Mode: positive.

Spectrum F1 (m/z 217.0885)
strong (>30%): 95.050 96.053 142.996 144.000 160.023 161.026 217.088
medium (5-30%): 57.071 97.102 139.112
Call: Probably not a sample metabolite as such: magnesium adduct ion, MgC4H16N3O4Na+. RT 14.9 min.

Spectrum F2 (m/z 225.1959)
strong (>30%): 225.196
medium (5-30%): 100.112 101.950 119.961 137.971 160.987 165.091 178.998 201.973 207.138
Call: Ion formula probably C13H25N2O+. RT 14.7 min.

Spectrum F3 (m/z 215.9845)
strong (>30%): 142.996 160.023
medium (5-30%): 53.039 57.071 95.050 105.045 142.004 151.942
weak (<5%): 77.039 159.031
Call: Formula: undetermined. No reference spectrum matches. RT 14.8 min.

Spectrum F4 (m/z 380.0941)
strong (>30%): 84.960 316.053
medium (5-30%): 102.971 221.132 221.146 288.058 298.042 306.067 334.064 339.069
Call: Formula: undetermined. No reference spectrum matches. RT 14.4 min.

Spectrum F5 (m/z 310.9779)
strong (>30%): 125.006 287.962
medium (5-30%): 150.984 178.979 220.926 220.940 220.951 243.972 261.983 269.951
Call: Reads as inorganic or metal-containing ion. RT 14.9 min.

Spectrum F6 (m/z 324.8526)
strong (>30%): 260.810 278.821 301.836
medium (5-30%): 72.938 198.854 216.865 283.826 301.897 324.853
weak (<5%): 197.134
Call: Reads as inorganic or metal-containing ion. RT 14.5 min.

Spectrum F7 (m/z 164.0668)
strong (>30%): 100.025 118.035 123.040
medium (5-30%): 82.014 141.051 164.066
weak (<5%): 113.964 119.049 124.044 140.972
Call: Probably not a sample metabolite as such: magnesium adduct ion, MgC6H10N3O+. RT 14.2 min.

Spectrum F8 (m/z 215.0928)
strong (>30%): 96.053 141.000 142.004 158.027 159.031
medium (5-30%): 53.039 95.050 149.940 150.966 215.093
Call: Losses from the precursor: C4H8 to 159.031. Formula: undetermined. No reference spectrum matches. RT 14.3 min.

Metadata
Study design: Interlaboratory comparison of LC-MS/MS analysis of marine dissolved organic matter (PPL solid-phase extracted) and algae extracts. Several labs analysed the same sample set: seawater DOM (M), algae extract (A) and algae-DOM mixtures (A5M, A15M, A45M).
Run details: method: laboratory 8; run type: pooled QC
Title: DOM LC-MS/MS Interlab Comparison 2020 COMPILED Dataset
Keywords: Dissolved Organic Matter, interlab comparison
